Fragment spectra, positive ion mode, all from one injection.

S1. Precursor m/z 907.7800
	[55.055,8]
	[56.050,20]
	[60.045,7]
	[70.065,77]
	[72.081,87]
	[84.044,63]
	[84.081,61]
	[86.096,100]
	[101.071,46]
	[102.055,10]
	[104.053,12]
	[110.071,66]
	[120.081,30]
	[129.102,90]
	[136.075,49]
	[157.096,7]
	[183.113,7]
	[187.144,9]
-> Small ions: 136.075 C8H10NO+, 129.102 C6H13N2O+, 120.081 C8H10N+, 110.071 C5H8N3+, 102.055 C4H8NO2+, 101.071 C4H9N2O+, 86.096 C5H12N+, 84.081 C5H10N+, 84.044 C4H6NO+, 72.081 C4H10N+, 70.065 C4H8N+, 60.045 C2H6NO+, 56.050 C3H6N+, 55.055 C4H7+. Commonly read as 136.075 (tyrosine immonium), 120.081 (phenylalanine immonium), 110.071 (histidine immonium), though other structures fit. No confident formula. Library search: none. Eluted at 232 s.

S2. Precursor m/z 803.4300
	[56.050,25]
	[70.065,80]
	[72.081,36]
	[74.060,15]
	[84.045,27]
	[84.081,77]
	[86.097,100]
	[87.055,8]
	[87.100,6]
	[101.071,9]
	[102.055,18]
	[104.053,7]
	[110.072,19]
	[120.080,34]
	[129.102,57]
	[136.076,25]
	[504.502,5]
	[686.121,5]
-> Small ions: 136.076 C8H10NO+, 129.102 C6H13N2O+, 120.080 C8H10N+, 102.055 C4H8NO2+, 101.071 C4H9N2O+, 87.055 C3H7N2O+, 86.097 C5H12N+, 84.081 C5H10N+, 84.045 C4H6NO+, 74.060 C3H8NO+, 72.081 C4H10N+, 70.065 C4H8N+, 56.050 C3H6N+. Commonly read as 136.076 (tyrosine immonium), 120.080 (phenylalanine immonium), 86.097 (leucine or isoleucine immonium), though other structures fit. No confident formula. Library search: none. Eluted at 234 s.

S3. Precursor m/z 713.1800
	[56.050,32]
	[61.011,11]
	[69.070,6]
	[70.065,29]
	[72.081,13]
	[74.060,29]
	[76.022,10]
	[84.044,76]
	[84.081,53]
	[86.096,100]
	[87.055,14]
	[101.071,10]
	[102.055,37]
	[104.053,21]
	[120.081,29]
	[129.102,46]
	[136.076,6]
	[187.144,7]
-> Small ions: 136.076 C8H10NO+, 129.102 C6H13N2O+, 120.081 C8H10N+, 102.055 C4H8NO2+, 101.071 C4H9N2O+, 87.055 C3H7N2O+, 86.096 C5H12N+, 84.081 C5H10N+, 84.044 C4H6NO+, 74.060 C3H8NO+, 72.081 C4H10N+, 70.065 C4H8N+, 69.070 C5H9+, 56.050 C3H6N+. Commonly read as 120.081 (phenylalanine immonium), 86.096 (leucine or isoleucine immonium), 84.081 (lysine or pipecolate immonium), though other structures fit. No confident formula. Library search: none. Eluted at 240 s.

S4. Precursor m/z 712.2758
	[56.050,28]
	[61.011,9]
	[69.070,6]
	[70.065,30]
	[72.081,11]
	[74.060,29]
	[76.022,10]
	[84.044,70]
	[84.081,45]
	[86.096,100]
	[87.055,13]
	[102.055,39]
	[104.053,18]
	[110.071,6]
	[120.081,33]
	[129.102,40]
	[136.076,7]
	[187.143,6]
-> Small ions: 136.076 C8H10NO+, 129.102 C6H13N2O+, 120.081 C8H10N+, 110.071 C5H8N3+, 102.055 C4H8NO2+, 87.055 C3H7N2O+, 86.096 C5H12N+, 84.081 C5H10N+, 84.044 C4H6NO+, 74.060 C3H8NO+, 72.081 C4H10N+, 70.065 C4H8N+, 69.070 C5H9+, 56.050 C3H6N+. Commonly read as 120.081 (phenylalanine immonium), 86.096 (leucine or isoleucine immonium), 84.081 (lysine or pipecolate immonium), though other structures fit. No confident formula. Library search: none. Eluted at 240 s.

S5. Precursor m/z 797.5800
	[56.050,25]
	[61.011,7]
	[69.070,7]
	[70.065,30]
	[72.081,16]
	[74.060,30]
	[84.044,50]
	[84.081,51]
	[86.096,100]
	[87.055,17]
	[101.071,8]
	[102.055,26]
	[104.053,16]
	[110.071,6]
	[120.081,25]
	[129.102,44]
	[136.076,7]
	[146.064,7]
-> Small ions: 136.076 C8H10NO+, 129.102 C6H13N2O+, 120.081 C8H10N+, 110.071 C5H8N3+, 102.055 C4H8NO2+, 101.071 C4H9N2O+, 87.055 C3H7N2O+, 86.096 C5H12N+, 84.081 C5H10N+, 84.044 C4H6NO+, 74.060 C3H8NO+, 72.081 C4H10N+, 70.065 C4H8N+, 69.070 C5H9+, 56.050 C3H6N+. Commonly read as 120.081 (phenylalanine immonium), 86.096 (leucine or isoleucine immonium), 84.081 (lysine or pipecolate immonium), though other structures fit. No confident formula. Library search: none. Eluted at 250 s.

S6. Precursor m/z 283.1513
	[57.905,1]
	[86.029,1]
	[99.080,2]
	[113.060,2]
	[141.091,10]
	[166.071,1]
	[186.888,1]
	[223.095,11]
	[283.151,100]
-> Tentative composition C13H24NaO5+. Another ion of the same compound would help confirm this. Eluted at 251 s.
Assigned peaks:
  99.080 = C6H11O+ (loss of C7H13NaO4)
  113.060 = C6H9O2+ (loss of C7H15NaO3)
  141.091 = C8H13O2+ (loss of C5H11NaO3)
  223.095 = C10H16NaO4+ (loss of C3H8O)
  283.151 = precursor

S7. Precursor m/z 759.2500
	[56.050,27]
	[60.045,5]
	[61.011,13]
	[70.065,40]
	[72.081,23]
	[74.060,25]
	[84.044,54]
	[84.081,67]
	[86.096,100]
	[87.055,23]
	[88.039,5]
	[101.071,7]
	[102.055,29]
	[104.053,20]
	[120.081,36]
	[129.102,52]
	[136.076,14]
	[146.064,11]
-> Small ions: 136.076 C8H10NO+, 129.102 C6H13N2O+, 120.081 C8H10N+, 102.055 C4H8NO2+, 101.071 C4H9N2O+, 88.039 C3H6NO2+, 87.055 C3H7N2O+, 86.096 C5H12N+, 84.081 C5H10N+, 84.044 C4H6NO+, 74.060 C3H8NO+, 72.081 C4H10N+, 70.065 C4H8N+, 60.045 C2H6NO+, 56.050 C3H6N+. Commonly read as 120.081 (phenylalanine immonium), 86.096 (leucine or isoleucine immonium), 84.081 (lysine or pipecolate immonium), though other structures fit. No confident formula. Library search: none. Eluted at 252 s.

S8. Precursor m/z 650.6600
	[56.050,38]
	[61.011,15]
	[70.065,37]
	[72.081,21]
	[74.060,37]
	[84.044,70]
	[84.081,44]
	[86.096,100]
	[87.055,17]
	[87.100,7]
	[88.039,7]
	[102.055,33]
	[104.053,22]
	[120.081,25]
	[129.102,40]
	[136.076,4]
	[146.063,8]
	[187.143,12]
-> Small ions: 129.102 C6H13N2O+, 120.081 C8H10N+, 102.055 C4H8NO2+, 88.039 C3H6NO2+, 87.055 C3H7N2O+, 86.096 C5H12N+, 84.081 C5H10N+, 84.044 C4H6NO+, 74.060 C3H8NO+, 72.081 C4H10N+, 70.065 C4H8N+, 56.050 C3H6N+. Commonly read as 120.081 (phenylalanine immonium), 86.096 (leucine or isoleucine immonium), 84.081 (lysine or pipecolate immonium), though other structures fit. No confident formula. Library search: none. Eluted at 253 s.

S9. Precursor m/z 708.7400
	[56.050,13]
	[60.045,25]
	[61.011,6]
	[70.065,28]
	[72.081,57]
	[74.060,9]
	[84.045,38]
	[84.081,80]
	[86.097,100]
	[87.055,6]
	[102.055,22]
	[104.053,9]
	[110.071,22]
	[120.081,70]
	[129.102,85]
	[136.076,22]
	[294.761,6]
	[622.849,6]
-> Small ions: 136.076 C8H10NO+, 129.102 C6H13N2O+, 120.081 C8H10N+, 110.071 C5H8N3+, 102.055 C4H8NO2+, 87.055 C3H7N2O+, 86.097 C5H12N+, 84.081 C5H10N+, 84.045 C4H6NO+, 74.060 C3H8NO+, 72.081 C4H10N+, 70.065 C4H8N+, 60.045 C2H6NO+, 56.050 C3H6N+. Commonly read as 136.076 (tyrosine immonium), 120.081 (phenylalanine immonium), 110.071 (histidine immonium), though other structures fit. No confident formula. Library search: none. Eluted at 257 s.

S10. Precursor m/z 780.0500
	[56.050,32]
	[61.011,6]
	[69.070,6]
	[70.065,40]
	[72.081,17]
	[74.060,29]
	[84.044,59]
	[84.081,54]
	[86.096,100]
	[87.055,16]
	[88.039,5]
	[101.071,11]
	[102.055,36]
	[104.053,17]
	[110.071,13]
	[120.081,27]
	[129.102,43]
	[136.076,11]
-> Small ions: 136.076 C8H10NO+, 129.102 C6H13N2O+, 120.081 C8H10N+, 110.071 C5H8N3+, 102.055 C4H8NO2+, 101.071 C4H9N2O+, 88.039 C3H6NO2+, 87.055 C3H7N2O+, 86.096 C5H12N+, 84.081 C5H10N+, 84.044 C4H6NO+, 74.060 C3H8NO+, 72.081 C4H10N+, 70.065 C4H8N+, 69.070 C5H9+, 56.050 C3H6N+. Commonly read as 120.081 (phenylalanine immonium), 86.096 (leucine or isoleucine immonium), 84.081 (lysine or pipecolate immonium), though other structures fit. No confident formula. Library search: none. Eluted at 260 s.

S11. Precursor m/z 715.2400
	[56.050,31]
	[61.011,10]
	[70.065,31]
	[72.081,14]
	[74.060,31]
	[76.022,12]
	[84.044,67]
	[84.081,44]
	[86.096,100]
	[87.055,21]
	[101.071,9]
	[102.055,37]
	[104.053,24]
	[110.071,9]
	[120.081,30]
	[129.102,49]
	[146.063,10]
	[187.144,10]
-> Small ions: 129.102 C6H13N2O+, 120.081 C8H10N+, 110.071 C5H8N3+, 102.055 C4H8NO2+, 101.071 C4H9N2O+, 87.055 C3H7N2O+, 86.096 C5H12N+, 84.081 C5H10N+, 84.044 C4H6NO+, 74.060 C3H8NO+, 72.081 C4H10N+, 70.065 C4H8N+, 56.050 C3H6N+. Commonly read as 120.081 (phenylalanine immonium), 86.096 (leucine or isoleucine immonium), 84.081 (lysine or pipecolate immonium), though other structures fit. No confident formula. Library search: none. Eluted at 262 s.

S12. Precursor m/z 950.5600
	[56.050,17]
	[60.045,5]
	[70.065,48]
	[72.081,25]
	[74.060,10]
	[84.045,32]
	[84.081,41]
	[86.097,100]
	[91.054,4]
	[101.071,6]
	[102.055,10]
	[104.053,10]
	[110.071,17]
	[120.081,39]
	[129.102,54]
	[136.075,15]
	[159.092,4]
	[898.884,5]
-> Small ions: 129.102 C6H13N2O+, 120.081 C8H10N+, 110.071 C5H8N3+, 102.055 C4H8NO2+, 101.071 C4H9N2O+, 86.097 C5H12N+, 84.081 C5H10N+, 84.045 C4H6NO+, 74.060 C3H8NO+, 72.081 C4H10N+, 70.065 C4H8N+, 60.045 C2H6NO+, 56.050 C3H6N+. Commonly read as 120.081 (phenylalanine immonium), 110.071 (histidine immonium), 86.097 (leucine or isoleucine immonium), though other structures fit. No confident formula. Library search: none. Eluted at 263 s.

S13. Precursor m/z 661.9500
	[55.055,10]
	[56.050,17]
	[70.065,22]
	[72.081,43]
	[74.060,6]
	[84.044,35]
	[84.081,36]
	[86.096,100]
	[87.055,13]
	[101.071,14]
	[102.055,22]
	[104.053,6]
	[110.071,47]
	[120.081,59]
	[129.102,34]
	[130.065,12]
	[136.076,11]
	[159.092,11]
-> Small ions: 159.092 C10H11N2+, 136.076 C8H10NO+, 130.065 C9H8N+, 129.102 C6H13N2O+, 120.081 C8H10N+, 110.071 C5H8N3+, 102.055 C4H8NO2+, 101.071 C4H9N2O+, 87.055 C3H7N2O+, 86.096 C5H12N+, 84.081 C5H10N+, 84.044 C4H6NO+, 74.060 C3H8NO+, 72.081 C4H10N+, 70.065 C4H8N+, 56.050 C3H6N+, 55.055 C4H7+. Commonly read as 120.081 (phenylalanine immonium), 110.071 (histidine immonium), 86.096 (leucine or isoleucine immonium), though other structures fit. No confident formula. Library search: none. Eluted at 263 s.

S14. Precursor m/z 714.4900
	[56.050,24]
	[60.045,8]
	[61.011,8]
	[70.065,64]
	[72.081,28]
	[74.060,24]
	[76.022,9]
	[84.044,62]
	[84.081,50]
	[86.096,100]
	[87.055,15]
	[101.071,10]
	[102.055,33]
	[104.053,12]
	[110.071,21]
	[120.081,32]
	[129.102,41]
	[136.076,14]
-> Small ions: 136.076 C8H10NO+, 129.102 C6H13N2O+, 120.081 C8H10N+, 110.071 C5H8N3+, 102.055 C4H8NO2+, 101.071 C4H9N2O+, 87.055 C3H7N2O+, 86.096 C5H12N+, 84.081 C5H10N+, 84.044 C4H6NO+, 74.060 C3H8NO+, 72.081 C4H10N+, 70.065 C4H8N+, 60.045 C2H6NO+, 56.050 C3H6N+. Commonly read as 120.081 (phenylalanine immonium), 110.071 (histidine immonium), 86.096 (leucine or isoleucine immonium), though other structures fit. Tentative formulas, best first: C37H68N3O10+ (score 0.35, explains 91%). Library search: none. Eluted at 267 s.

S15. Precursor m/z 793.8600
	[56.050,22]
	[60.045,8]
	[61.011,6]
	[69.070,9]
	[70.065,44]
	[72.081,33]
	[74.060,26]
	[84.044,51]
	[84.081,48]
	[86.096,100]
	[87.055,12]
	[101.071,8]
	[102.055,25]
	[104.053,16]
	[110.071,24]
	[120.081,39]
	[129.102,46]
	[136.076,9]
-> Small ions: 136.076 C8H10NO+, 129.102 C6H13N2O+, 120.081 C8H10N+, 110.071 C5H8N3+, 102.055 C4H8NO2+, 101.071 C4H9N2O+, 87.055 C3H7N2O+, 86.096 C5H12N+, 84.081 C5H10N+, 84.044 C4H6NO+, 74.060 C3H8NO+, 72.081 C4H10N+, 70.065 C4H8N+, 69.070 C5H9+, 60.045 C2H6NO+, 56.050 C3H6N+. Commonly read as 120.081 (phenylalanine immonium), 110.071 (histidine immonium), 86.096 (leucine or isoleucine immonium), though other structures fit. No confident formula. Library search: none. Eluted at 268 s.

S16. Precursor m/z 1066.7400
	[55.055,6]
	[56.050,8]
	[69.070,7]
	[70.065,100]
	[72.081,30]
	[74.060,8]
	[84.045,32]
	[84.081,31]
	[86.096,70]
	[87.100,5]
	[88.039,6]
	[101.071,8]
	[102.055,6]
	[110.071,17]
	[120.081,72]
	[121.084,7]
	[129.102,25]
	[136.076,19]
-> Small ions: 136.076 C8H10NO+, 129.102 C6H13N2O+, 120.081 C8H10N+, 110.071 C5H8N3+, 102.055 C4H8NO2+, 101.071 C4H9N2O+, 88.039 C3H6NO2+, 86.096 C5H12N+, 84.081 C5H10N+, 84.045 C4H6NO+, 74.060 C3H8NO+, 72.081 C4H10N+, 70.065 C4H8N+, 69.070 C5H9+, 56.050 C3H6N+, 55.055 C4H7+. Commonly read as 136.076 (tyrosine immonium), 120.081 (phenylalanine immonium), 110.071 (histidine immonium), though other structures fit. No confident formula. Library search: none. Eluted at 270 s.

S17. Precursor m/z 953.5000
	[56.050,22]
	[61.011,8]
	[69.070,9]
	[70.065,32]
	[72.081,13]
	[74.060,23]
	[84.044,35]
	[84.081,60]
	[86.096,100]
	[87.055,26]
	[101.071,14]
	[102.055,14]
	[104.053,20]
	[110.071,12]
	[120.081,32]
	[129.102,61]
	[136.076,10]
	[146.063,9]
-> Small ions: 136.076 C8H10NO+, 129.102 C6H13N2O+, 120.081 C8H10N+, 110.071 C5H8N3+, 102.055 C4H8NO2+, 101.071 C4H9N2O+, 87.055 C3H7N2O+, 86.096 C5H12N+, 84.081 C5H10N+, 84.044 C4H6NO+, 74.060 C3H8NO+, 72.081 C4H10N+, 70.065 C4H8N+, 69.070 C5H9+, 56.050 C3H6N+. Commonly read as 120.081 (phenylalanine immonium), 86.096 (leucine or isoleucine immonium), 84.081 (lysine or pipecolate immonium), though other structures fit. No confident formula. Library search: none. Eluted at 274 s.

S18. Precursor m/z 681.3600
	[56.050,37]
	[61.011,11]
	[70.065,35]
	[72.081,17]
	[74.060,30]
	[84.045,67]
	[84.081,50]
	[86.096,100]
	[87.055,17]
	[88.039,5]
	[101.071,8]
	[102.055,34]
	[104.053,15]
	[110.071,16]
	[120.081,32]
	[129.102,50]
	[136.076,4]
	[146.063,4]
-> Small ions: 129.102 C6H13N2O+, 120.081 C8H10N+, 110.071 C5H8N3+, 102.055 C4H8NO2+, 101.071 C4H9N2O+, 87.055 C3H7N2O+, 86.096 C5H12N+, 84.081 C5H10N+, 84.045 C4H6NO+, 74.060 C3H8NO+, 72.081 C4H10N+, 70.065 C4H8N+, 56.050 C3H6N+. Commonly read as 120.081 (phenylalanine immonium), 110.071 (histidine immonium), 86.096 (leucine or isoleucine immonium), though other structures fit. No confident formula. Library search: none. Eluted at 275 s.

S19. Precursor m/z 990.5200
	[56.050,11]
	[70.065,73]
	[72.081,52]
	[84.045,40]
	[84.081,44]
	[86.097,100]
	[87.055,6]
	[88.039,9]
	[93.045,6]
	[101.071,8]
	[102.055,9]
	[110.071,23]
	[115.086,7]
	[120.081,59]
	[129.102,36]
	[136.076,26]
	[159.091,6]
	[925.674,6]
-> Small ions: 159.091 C10H11N2+, 136.076 C8H10NO+, 129.102 C6H13N2O+, 120.081 C8H10N+, 115.086 C5H11N2O+, 110.071 C5H8N3+, 102.055 C4H8NO2+, 101.071 C4H9N2O+, 93.045 C5H5N2+, 88.039 C3H6NO2+, 87.055 C3H7N2O+, 86.097 C5H12N+, 84.081 C5H10N+, 84.045 C4H6NO+, 72.081 C4H10N+, 70.065 C4H8N+, 56.050 C3H6N+. Commonly read as 136.076 (tyrosine immonium), 120.081 (phenylalanine immonium), 110.071 (histidine immonium), though other structures fit. No confident formula. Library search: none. Eluted at 277 s.

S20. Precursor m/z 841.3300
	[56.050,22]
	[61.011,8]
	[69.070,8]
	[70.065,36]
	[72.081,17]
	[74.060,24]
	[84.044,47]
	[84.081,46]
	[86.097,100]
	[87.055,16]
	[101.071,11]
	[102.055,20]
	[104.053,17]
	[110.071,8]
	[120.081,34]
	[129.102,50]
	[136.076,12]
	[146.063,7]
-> Small ions: 136.076 C8H10NO+, 129.102 C6H13N2O+, 120.081 C8H10N+, 110.071 C5H8N3+, 102.055 C4H8NO2+, 101.071 C4H9N2O+, 87.055 C3H7N2O+, 86.097 C5H12N+, 84.081 C5H10N+, 84.044 C4H6NO+, 74.060 C3H8NO+, 72.081 C4H10N+, 70.065 C4H8N+, 69.070 C5H9+, 56.050 C3H6N+. Commonly read as 120.081 (phenylalanine immonium), 86.097 (leucine or isoleucine immonium), 84.081 (lysine or pipecolate immonium), though other structures fit. No confident formula. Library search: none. Eluted at 286 s.

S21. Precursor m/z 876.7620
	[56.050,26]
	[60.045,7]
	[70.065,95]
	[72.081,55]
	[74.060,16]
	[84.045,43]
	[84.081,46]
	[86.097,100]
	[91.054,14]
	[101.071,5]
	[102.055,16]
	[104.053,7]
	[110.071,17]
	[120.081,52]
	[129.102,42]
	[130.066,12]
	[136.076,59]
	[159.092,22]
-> Small ions: 159.092 C10H11N2+, 136.076 C8H10NO+, 130.066 C9H8N+, 129.102 C6H13N2O+, 120.081 C8H10N+, 110.071 C5H8N3+, 102.055 C4H8NO2+, 91.054 C7H7+, 86.097 C5H12N+, 84.081 C5H10N+, 84.045 C4H6NO+, 74.060 C3H8NO+, 72.081 C4H10N+, 70.065 C4H8N+, 60.045 C2H6NO+, 56.050 C3H6N+. Commonly read as 159.092 (tryptophan immonium), 136.076 (tyrosine immonium), 120.081 (phenylalanine immonium), though other structures fit. No confident formula. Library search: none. Eluted at 286 s.

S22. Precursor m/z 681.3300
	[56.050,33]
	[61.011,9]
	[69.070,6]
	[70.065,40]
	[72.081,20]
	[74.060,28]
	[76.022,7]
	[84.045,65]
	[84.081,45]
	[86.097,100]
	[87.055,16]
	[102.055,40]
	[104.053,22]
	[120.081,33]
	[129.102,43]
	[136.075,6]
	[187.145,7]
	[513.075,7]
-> Small ions: 120.081 C8H10N+, 102.055 C4H8NO2+, 87.055 C3H7N2O+, 86.097 C5H12N+, 84.081 C5H10N+, 84.045 C4H6NO+, 74.060 C3H8NO+, 72.081 C4H10N+, 70.065 C4H8N+, 69.070 C5H9+, 56.050 C3H6N+. Commonly read as 120.081 (phenylalanine immonium), 86.097 (leucine or isoleucine immonium), 84.081 (lysine or pipecolate immonium), though other structures fit. No confident formula. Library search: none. Eluted at 289 s.

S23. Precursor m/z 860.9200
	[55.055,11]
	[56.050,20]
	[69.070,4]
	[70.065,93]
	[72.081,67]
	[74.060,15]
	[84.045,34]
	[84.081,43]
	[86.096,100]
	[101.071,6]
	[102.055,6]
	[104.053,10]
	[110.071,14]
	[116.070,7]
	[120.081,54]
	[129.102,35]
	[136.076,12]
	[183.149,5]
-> Small ions: 136.076 C8H10NO+, 129.102 C6H13N2O+, 120.081 C8H10N+, 116.070 C5H10NO2+, 110.071 C5H8N3+, 102.055 C4H8NO2+, 101.071 C4H9N2O+, 86.096 C5H12N+, 84.081 C5H10N+, 84.045 C4H6NO+, 74.060 C3H8NO+, 72.081 C4H10N+, 70.065 C4H8N+, 56.050 C3H6N+, 55.055 C4H7+. Commonly read as 120.081 (phenylalanine immonium), 86.096 (leucine or isoleucine immonium), 84.081 (lysine or pipecolate immonium), though other structures fit. No confident formula. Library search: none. Eluted at 299 s.

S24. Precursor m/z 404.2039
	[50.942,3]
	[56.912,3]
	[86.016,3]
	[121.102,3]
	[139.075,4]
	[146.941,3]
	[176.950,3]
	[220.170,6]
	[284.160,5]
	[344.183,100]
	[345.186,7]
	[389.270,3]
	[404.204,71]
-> Tentative composition C20H31NNaO6+. Eluted at 301 s.
Assigned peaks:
  220.170 = C14H22NO+ (loss of C6H9NaO5)
  344.183 = C18H27NNaO4+ (loss of C2H4O2)
  404.204 = precursor

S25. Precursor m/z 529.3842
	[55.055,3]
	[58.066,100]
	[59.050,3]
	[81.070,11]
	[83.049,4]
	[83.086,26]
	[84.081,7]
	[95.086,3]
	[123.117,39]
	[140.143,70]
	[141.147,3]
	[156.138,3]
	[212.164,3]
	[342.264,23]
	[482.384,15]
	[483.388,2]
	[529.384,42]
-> Ion C28H53N2O7+, likely [M+H]+ of C28H52N2O7; structure open. Eluted at 302 s.
Assigned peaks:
  58.066 = C3H8N+
  81.070 = C6H9+
  83.086 = C6H11+
  84.081 = C5H10N+
  123.117 = C9H15+
  140.143 = C9H18N+
  342.264 = C19H36NO4+ (loss of C9H17NO3)
  529.384 = precursor

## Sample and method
Source: Mus musculus
Mass spectrometer: Q Exactive
Preparation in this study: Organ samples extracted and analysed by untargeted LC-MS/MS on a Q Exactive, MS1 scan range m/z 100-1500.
Sample: material: liver; sex: female
Dataset: ABX 3D Mouse Plates 22-28
Keywords: 3DMouse
MassIVE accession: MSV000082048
